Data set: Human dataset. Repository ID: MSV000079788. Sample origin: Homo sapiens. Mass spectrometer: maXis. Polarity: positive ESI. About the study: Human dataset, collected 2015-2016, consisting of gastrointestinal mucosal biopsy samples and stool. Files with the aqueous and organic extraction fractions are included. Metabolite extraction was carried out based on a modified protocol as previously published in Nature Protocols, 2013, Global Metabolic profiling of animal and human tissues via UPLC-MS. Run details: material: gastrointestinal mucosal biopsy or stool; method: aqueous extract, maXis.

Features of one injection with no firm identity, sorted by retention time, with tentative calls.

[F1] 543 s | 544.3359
strong (>30%): 485.266 [C23H43NaO7P+ loss of C3H9N] 104.105 339.290 [C21H39O3+] 146.981 [C2H5NaO4P+] 486.270
medium (5-30%): 184.074 487.283 544.340 [C26H52NNaO7P+ (precursor)] 487.255 340.295 522.346 475.205 167.042 405.460
ID: C26H52NNaO7P+; most likely C26H52NO7P as [M+Na]+. No structure assigned. Estimated probability 0.91.

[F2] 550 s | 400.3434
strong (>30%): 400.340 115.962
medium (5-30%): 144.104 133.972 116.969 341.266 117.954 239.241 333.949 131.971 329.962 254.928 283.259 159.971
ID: Composition C23H46NO4+; not identified further. This scan alone may not settle the call. Some main peaks are unassigned, so the spectrum may be mixed.

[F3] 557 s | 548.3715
strong (>30%): 184.072 [C5H15NO4P+]
medium (5-30%): 548.371 [C28H55NO7P+ (precursor)] 104.105 530.367 258.108 [C8H21NO6P+] 365.303 [C23H41O3+ loss of C5H14NO4P] 125.001 359.116 331.227 339.286 [C21H39O3+] 118.988 [C3H4O3P+] 126.005 297.993 478.308 [C27H45NO4P+ loss of CH10O3]
ID: A weak lead: LPC 20:2, C28H54NO7P, [M+H]+. Estimated probability 0.61.

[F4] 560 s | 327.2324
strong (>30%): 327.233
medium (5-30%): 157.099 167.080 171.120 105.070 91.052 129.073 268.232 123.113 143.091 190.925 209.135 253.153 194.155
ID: Ion formula probably C22H31O2+. This scan alone may not settle the call.

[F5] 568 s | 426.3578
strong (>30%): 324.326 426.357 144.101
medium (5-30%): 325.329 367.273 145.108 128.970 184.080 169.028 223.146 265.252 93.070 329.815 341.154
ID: Composition C25H48NO4+; not identified further. This scan alone may not settle the call.

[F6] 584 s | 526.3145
strong (>30%): 341.305 [C21H41O3+ loss of C3H8NO6P] 342.309 184.074
medium (5-30%): 173.020 [C3H10O6P+] 354.300 [C21H40NO3+ loss of C3H9O6P] 155.010 [C3H8O5P+] 104.105 [C5H14NO+] 109.099 524.362 343.304 98.982 125.001 267.265 301.145
ID: A weak lead: LPS 18:0, C24H48NO9P, [M+H]+. Estimated probability 0.55.

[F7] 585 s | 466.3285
strong (>30%): 294.314 [C20H40N+ loss of C3H9O6P]
medium (5-30%): 312.330 295.318 466.330 [C23H49NO6P+ (precursor)] 463.309 155.012 464.309 392.292 [C20H43NO4P+ loss of C3H6O2] 448.306 152.064 313.328 141.953 107.087 169.023
ID: Likely the lipid LPE O-18:1 (C23H48NO6P, [M+H]+). Estimated probability 0.76.

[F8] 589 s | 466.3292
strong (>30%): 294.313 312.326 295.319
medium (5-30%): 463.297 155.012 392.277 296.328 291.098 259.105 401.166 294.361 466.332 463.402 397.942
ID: Ion formula probably C23H49NO6P+.

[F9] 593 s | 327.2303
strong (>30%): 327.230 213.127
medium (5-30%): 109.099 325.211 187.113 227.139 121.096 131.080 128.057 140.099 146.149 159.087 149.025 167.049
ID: Ion formula probably C22H31O2+.

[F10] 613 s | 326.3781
strong (>30%): 326.378 [C22H48N+ (precursor)]
medium (5-30%): 186.222 [C12H28N+ loss of C10H20]
weak (<5%): 184.207 [C12H26N+ loss of C10H22] 187.224 185.206 222.867 311.237 173.131 174.184 246.814 145.110 248.920 263.914 265.116
ID: Tentatively Didecyl-dimethylammonium, CCCCCCCCCC[N+](C)(C)CCCCCCCCCC or a related isomer (C22H48N, [M]+). Estimated probability 0.58.
Structure candidates for C22H48N [M]+, most likely first: Didecyl-dimethylammonium, CCCCCCCCCC[N+](C)(C)CCCCCCCCCC (0.58); not listed (0.42)

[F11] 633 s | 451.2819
strong (>30%): 339.289 [C21H39O3+ loss of CH5O4P] 169.026 [C4H10O5P+] 112.999 [CH6O4P+] 340.293
medium (5-30%): 265.251 [C18H33O+ loss of C4H11O6P] 121.101 [C9H13+] 187.037 149.131 [C11H17+] 170.029 109.099 139.112 [C9H15O+] 341.311 135.116 [C10H15+] 449.309
ID: C22H44O7P+; most likely C22H43O7P as [M+H]+. No structure assigned. Estimated probability 0.87.
Structure candidates for C22H43O7P [M+H]+, most likely first: CCCCCCCCC=CCCCCCCCC(=O)OCC(O)COP(=O)(O)OC (0.60); CCCCCCCCC=CCCCCCCCC(=O)OC(CO)COP(=O)(O)OC (0.08); not listed (0.32)

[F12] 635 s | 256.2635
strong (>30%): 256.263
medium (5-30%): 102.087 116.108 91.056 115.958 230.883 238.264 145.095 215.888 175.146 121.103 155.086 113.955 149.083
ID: Ion formula probably C16H34NO+. This scan alone may not settle the call.

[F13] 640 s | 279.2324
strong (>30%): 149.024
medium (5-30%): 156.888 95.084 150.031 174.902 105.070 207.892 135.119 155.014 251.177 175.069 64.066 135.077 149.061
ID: Composition C18H31O2+; not identified further. This scan alone may not settle the call. Some main peaks are unassigned, so the spectrum may be mixed.

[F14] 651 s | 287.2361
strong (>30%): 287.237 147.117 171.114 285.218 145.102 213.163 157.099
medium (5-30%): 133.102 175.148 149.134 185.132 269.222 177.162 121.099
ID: Composition C20H31O+; not identified further.

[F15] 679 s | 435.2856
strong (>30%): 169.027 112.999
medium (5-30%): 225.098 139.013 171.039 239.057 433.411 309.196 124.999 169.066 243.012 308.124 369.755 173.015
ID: Ion formula probably C22H44O6P+. This scan alone may not settle the call.

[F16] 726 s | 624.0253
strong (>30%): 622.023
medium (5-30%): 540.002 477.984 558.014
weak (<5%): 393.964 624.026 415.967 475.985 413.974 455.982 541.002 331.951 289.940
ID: Reads as inorganic or metal-containing ion. This scan alone may not settle the call. Estimated probability 0.70.

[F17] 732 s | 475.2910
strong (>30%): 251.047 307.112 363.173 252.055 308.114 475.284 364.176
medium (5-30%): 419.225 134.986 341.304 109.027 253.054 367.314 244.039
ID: Unknown.

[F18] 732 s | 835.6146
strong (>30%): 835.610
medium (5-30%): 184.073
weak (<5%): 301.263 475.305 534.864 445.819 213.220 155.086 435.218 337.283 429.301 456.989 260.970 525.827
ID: Ion formula probably C44H88N2O10P+. This ion alone may not settle the call.

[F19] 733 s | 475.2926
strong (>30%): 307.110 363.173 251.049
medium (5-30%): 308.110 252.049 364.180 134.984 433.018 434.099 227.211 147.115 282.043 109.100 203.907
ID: Ion formula probably C28H44O4P+. This scan alone may not settle the call.

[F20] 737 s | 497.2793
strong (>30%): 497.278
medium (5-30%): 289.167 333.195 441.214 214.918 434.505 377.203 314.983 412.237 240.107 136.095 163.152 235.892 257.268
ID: Ion formula probably C28H43NaO4P+. This ion alone may not settle the call. Some main peaks are unassigned, so the spectrum may be mixed.

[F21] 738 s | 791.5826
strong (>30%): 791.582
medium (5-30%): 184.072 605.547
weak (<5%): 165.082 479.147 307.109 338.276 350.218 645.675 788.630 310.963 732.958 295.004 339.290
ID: Ion formula probably C46H81NO7P+. The selected precursor is its M+1 isotope peak.

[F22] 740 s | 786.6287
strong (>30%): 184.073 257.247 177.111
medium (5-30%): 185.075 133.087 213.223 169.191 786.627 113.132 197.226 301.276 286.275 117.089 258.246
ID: By mass alone: 113.132 C8H17+.

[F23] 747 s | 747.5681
strong (>30%): 747.567 [C40H80N2O8P+ (precursor)]
medium (5-30%): 184.075 [C12H10NO+] 425.295
weak (<5%): 481.319 308.299 745.034 360.326 [C24H42NO+] 352.155 117.031 377.267 463.266 671.412 175.137 184.125
ID: Ion formula probably C40H80N2O8P+.

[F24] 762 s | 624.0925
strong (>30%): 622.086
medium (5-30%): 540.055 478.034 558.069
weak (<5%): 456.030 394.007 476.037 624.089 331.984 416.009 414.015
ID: Tentative formulas, best first: C29H22NO15+ 0.09.

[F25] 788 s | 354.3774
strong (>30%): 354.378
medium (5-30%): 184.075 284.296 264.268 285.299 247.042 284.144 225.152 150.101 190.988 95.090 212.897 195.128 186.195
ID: No annotation.

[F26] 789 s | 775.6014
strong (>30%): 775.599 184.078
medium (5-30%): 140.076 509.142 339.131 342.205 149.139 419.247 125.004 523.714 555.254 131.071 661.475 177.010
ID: By mass alone: 149.139 C5H17N4O+.

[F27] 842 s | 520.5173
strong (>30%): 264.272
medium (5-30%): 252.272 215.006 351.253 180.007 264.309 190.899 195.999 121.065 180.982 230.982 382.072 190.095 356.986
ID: By mass alone: 121.065 C8H9O+.

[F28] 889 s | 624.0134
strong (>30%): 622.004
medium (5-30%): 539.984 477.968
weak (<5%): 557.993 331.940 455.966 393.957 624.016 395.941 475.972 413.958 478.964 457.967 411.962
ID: Reads as inorganic or metal-containing ion. Estimated probability 0.80.

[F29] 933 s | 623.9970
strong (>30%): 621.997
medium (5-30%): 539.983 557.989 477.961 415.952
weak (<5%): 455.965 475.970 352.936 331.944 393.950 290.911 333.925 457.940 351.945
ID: Reads as inorganic or metal-containing ion. Estimated probability 0.80.
